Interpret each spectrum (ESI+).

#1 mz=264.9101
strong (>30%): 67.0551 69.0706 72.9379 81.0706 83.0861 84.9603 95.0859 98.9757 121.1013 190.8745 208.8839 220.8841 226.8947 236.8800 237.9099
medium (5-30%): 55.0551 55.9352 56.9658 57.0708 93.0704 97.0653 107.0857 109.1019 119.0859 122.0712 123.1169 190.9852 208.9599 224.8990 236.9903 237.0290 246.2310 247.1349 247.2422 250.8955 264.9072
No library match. No confident formula. Mass differences fit C2H4 to 236.8800. The spectrum may be mixed. tR 0.7 min. Collision energy 40.

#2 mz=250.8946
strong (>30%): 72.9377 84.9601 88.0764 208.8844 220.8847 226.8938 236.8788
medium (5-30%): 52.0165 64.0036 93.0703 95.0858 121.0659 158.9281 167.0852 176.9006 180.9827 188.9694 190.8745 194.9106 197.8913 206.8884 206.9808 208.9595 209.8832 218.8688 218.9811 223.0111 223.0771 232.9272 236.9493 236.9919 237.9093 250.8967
Likely inorganic or metal-containing ion. The spectrum may be mixed. tR 0.7 min. Collision energy 40.

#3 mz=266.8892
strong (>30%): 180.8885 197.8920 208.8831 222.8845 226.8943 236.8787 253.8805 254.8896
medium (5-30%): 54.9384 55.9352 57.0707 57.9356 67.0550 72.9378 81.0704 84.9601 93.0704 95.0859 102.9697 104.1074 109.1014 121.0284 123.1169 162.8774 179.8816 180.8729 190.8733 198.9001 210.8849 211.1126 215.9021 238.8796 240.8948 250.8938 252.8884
Likely inorganic or metal-containing ion. The spectrum may be mixed. tR 0.7 min. Collision energy 40.

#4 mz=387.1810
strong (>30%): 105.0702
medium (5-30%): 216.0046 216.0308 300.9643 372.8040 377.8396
Ion formula probably C22H27O6+. tR 0.7 min. Collision energy 40.
Peak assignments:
- 105.0702 = C8H9+
Structure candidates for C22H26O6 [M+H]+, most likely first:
- Cc1ccc(C2OC3COC(c4ccc(C)cc4)OC3C(C(O)CO)O2)cc1: 0.46
- not listed: 0.54

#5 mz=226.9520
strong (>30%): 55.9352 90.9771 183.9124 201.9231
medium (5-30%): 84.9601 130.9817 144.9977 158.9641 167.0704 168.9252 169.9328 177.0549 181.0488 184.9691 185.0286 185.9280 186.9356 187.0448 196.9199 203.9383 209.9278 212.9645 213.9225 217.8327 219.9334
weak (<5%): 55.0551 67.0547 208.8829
Likely inorganic or metal-containing ion. The spectrum may be mixed. tR 0.7 min. Collision energy 40.

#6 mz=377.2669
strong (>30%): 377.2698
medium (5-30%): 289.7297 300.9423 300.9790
Ion formula probably C23H37O4+. May be an in-source fragment. tR 0.7 min. Collision energy 40.

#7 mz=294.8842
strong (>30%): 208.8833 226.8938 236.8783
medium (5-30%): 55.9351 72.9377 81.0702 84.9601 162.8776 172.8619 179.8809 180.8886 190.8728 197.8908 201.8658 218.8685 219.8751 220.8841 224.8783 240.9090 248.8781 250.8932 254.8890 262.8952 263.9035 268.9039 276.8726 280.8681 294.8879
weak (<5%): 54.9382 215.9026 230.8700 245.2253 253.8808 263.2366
Likely inorganic or metal-containing ion. The spectrum may be mixed. tR 0.7 min. Collision energy 40.

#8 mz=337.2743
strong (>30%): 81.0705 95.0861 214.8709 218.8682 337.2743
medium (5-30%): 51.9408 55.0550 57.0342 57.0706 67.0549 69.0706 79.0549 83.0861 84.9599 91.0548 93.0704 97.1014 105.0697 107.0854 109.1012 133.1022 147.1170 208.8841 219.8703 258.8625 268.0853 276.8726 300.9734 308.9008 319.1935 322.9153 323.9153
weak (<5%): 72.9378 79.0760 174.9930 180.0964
Ion formula probably C21H37O3+. tR 0.7 min. Collision energy 40.
Peak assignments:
- 337.2743 = C21H37O3+ precursor
- 147.1170 = C11H15+
- 133.1022 = C10H13+
- 109.1012 = C8H13+
- 107.0854 = C8H11+
- 105.0697 = C8H9+
- 97.1014 = C7H13+
- 95.0861 = C7H11+
- 93.0704 = C7H9+
- 91.0548 = C7H7+
- 83.0861 = C6H11+
- 81.0705 = C6H9+
- 79.0549 = C6H7+
- 69.0706 = C5H9+
- 67.0549 = C5H7+
- 57.0706 = C4H9+
- 57.0342 = C3H5O+
- 55.0550 = C4H7+

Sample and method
Source: Triticum aestivum
Instrument: Thermo Q Exactive HF-X Orbitrap
Extract: 80% methanol
Material: grain
Strain: Zhoumai 22
Method: positive polarity, C18
Sample: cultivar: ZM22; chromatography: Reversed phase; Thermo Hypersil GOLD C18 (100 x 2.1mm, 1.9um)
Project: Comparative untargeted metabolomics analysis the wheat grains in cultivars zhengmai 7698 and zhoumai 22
